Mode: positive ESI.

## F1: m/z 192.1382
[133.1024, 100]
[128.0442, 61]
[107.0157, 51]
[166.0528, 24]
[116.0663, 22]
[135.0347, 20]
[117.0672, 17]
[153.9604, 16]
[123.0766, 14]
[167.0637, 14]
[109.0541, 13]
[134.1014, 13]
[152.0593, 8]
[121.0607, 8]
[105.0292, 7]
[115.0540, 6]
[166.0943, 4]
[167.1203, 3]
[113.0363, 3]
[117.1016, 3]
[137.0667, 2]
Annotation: Composition C12H18NO+; not identified further. A better scan would help confirm this. Much of the strong signal is not assigned to this ion. Retention 15.1 min.

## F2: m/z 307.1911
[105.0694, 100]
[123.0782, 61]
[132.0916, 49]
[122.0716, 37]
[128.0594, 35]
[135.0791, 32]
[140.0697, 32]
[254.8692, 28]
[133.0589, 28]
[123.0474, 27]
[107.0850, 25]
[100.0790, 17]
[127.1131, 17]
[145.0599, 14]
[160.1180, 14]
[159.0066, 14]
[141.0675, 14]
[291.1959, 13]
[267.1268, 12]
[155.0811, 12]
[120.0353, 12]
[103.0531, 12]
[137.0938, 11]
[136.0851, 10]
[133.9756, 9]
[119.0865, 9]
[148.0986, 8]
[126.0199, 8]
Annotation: Best ion formula, uncertain: C18H27O4+. Much of the strong signal is not assigned to this ion. Retention 15.0 min.

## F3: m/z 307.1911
[105.0683, 100] C8H9+
[107.0850, 59] C8H11+
[123.0798, 41] C8H11O+
[121.1005, 39] C9H13+
[115.0544, 28] C9H7+
[109.0650, 28] C7H9O+
[133.0990, 27]
[135.0811, 23] C9H11O+
[131.0860, 19] C10H11+
[142.0785, 18]
[141.0732, 18]
[169.1000, 17]
[111.0799, 16] C7H11O+
[165.0879, 15]
[117.0679, 14]
[119.0855, 14] C9H11+
[128.0625, 13]
[137.0964, 13] C9H13O+
[130.0746, 12]
[155.0787, 12]
[154.0764, 12]
[171.1203, 11]
[153.0774, 11]
[167.0911, 11]
[181.0999, 10]
[125.0918, 10]
[195.0779, 10]
[189.1209, 10]
Annotation: Best ion formula, uncertain: C18H27O4+. Estimated probability 0.54. Retention 14.9 min.

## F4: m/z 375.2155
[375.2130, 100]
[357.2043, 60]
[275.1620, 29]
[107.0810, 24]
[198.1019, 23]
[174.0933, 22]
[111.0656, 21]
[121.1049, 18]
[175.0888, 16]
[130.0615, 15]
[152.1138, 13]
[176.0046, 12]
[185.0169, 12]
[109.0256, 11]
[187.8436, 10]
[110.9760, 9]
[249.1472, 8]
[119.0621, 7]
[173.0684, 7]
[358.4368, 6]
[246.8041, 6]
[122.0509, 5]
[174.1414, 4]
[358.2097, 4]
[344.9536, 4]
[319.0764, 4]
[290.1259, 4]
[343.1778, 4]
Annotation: Best ion formula, uncertain: C20H32NaO5+. Retention 15.2 min.

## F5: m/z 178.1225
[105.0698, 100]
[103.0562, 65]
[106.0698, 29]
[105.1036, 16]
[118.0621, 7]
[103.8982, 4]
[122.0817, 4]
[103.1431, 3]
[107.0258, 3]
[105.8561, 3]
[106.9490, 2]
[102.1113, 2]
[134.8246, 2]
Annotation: Best ion formula, uncertain: C11H16NO+. A better scan would help confirm this. Much of the strong signal is not assigned to this ion. Retention 13.6 min.

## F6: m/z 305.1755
[161.0952, 100] C11H13O+
[221.1172, 71] C13H17O3+ loss of C5H8O
[105.0705, 67] C8H9+
[129.0696, 61] C10H9+
[159.0789, 57] C11H11O+
[133.1027, 44] C10H13+
[107.0822, 35]
[175.1101, 33] C12H15O+
[109.0648, 32] C7H9O+
[159.1181, 25] C12H15+
[142.0798, 25]
[119.0887, 25]
[147.0791, 24] C10H11O+
[143.0837, 24]
[118.0735, 21]
[103.0594, 21]
[162.1026, 21]
[157.0946, 20]
[160.0823, 18]
[128.0603, 18]
[141.0682, 18]
[117.0647, 17]
[145.0982, 17]
[115.0534, 15] C9H7+
[145.0621, 14]
[111.0785, 13]
[167.1048, 13]
[116.0576, 13]
Annotation: Best ion formula, uncertain: C18H25O4+. Estimated probability 0.84. Retention 14.6 min.

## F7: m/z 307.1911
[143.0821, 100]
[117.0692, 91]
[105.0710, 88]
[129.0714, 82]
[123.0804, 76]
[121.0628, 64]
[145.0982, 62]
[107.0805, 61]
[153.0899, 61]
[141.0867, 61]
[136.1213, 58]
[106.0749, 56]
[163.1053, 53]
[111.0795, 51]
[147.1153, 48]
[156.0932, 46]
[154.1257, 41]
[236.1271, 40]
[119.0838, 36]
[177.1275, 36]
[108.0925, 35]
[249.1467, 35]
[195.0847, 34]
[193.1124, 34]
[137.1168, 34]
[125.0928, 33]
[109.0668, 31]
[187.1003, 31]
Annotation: Best ion formula, uncertain: C18H27O4+. Much of the strong signal is not assigned to this ion. Retention 14.8 min.

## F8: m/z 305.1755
[221.1156, 100] C13H17O3+ loss of C5H8O
[161.0962, 46] C11H13O+
[159.0768, 39]
[105.0703, 29] C8H9+
[178.0773, 24]
[107.0855, 22] C8H11+
[222.1242, 22]
[142.0761, 19]
[159.1141, 18]
[145.1030, 16]
[160.0900, 16]
[206.0944, 16]
[149.0889, 15]
[109.0664, 14] C7H9O+
[173.0996, 14]
[132.0601, 13]
[165.0651, 13]
[143.0853, 12] C11H11+
[119.0804, 11]
[117.0642, 11]
[115.0575, 10]
[166.0761, 10]
[175.1116, 10] C12H15O+
[133.0972, 10]
[162.1040, 10]
[141.0735, 9]
[144.0908, 9]
[223.1233, 9]
Annotation: Best ion formula, uncertain: C18H25O4+. A better scan would help confirm this. Estimated probability 0.83. Retention 14.6 min.

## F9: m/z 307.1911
[105.0695, 100] C8H9+
[107.0855, 59] C8H11+
[123.0807, 41] C8H11O+
[109.0648, 35] C7H9O+
[119.0845, 32] C9H11+
[121.0996, 32]
[133.0988, 30]
[129.0688, 25] C10H9+
[117.0679, 22]
[143.0842, 21] C11H11+
[165.0704, 20] C13H9+
[128.0620, 20]
[179.0770, 19]
[108.0882, 18]
[112.0424, 17]
[157.0992, 17]
[141.0763, 15]
[137.0915, 15]
[166.0752, 14]
[145.1050, 14]
[171.1124, 14]
[131.0848, 12] C10H11+
[111.0787, 11]
[132.0942, 11]
[154.0775, 11]
[114.0426, 11]
[184.1185, 10]
[182.1035, 9]
Annotation: Best ion formula, uncertain: C18H27O4+. Estimated probability 0.65. Retention 14.9 min.

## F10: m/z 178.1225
[105.0685, 100] C8H9+ loss of C3H7NO
[103.0537, 44] C8H7+ loss of C3H9NO
[106.0715, 19]
[122.0960, 7] C8H12N+ loss of C3H4O
[104.0567, 6]
[128.0620, 3]
[164.0560, 3]
Annotation: Best ion formula, uncertain: C11H16NO+. Estimated probability 0.85. Retention 13.4 min.

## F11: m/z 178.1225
[105.0692, 100] C8H9+ loss of C3H7NO
[103.0537, 38] C8H7+ loss of C3H9NO
[106.0750, 12]
[134.0982, 4]
[102.0472, 4]
[117.0679, 3]
Annotation: Best ion formula, uncertain: C11H16NO+. Estimated probability 0.85. Retention 13.5 min.

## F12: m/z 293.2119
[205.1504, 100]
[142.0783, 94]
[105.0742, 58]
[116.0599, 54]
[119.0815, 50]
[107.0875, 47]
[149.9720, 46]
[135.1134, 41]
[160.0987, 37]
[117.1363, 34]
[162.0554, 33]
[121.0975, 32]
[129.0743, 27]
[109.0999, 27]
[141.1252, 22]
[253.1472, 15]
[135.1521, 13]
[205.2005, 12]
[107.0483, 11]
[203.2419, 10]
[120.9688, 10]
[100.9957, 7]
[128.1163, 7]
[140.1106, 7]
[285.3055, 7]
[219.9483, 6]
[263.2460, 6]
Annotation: Best ion formula, uncertain: C18H29O3+. A better scan would help confirm this. Much of the strong signal is not assigned to this ion. Retention 15.4 min.

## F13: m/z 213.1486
[109.0655, 100] C7H9O+
[123.0812, 30] C8H11O+ loss of C4H10O2
[120.0693, 26]
[167.0596, 23]
[111.0806, 18] C7H11O+
[109.0984, 17]
[121.0769, 16]
[108.0601, 14]
[126.0752, 10]
[170.0968, 8]
[124.0877, 8]
[103.0557, 5] C8H7+
[187.1237, 4]
[126.1472, 4]
[168.0748, 3]
[120.1046, 3]
[129.0692, 2]
[112.1138, 2]
[107.0805, 2]
[162.1258, 2]
[123.9403, 2]
[141.1290, 2]
[140.1242, 2]
[143.8432, 2]
[142.1423, 2]
Annotation: Best ion formula, uncertain: C12H21O3+. Estimated probability 0.54. Retention 12.7 min.

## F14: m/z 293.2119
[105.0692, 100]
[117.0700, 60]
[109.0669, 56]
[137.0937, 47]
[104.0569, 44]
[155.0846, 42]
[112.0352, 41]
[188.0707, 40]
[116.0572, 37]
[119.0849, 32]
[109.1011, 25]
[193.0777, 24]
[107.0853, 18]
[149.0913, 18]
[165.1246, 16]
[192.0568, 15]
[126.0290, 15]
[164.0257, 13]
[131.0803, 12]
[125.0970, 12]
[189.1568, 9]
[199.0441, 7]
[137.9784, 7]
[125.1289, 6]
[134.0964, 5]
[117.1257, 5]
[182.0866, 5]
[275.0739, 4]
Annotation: Best ion formula, uncertain: C18H29O3+. Much of the strong signal is not assigned to this ion. Retention 15.5 min.

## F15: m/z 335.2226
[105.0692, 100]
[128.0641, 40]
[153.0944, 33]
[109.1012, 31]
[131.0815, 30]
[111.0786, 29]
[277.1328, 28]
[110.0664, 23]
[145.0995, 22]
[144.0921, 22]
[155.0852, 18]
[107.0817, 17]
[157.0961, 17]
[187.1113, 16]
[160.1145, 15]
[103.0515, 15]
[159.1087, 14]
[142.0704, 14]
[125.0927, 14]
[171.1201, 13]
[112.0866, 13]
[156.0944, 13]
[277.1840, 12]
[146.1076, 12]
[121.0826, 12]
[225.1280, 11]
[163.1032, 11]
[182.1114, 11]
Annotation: Best ion formula, uncertain: C20H31O4+. Much of the strong signal is not assigned to this ion. Retention 15.3 min.

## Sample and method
Sample origin: Salinispora
MS platform: 6520 Quadrupole Time-of-Flight LC/MS
Study: Molecular networking and pattern-based genome mining improves discovery of biosynthetic gene clusters and their products from Salinispora
Repository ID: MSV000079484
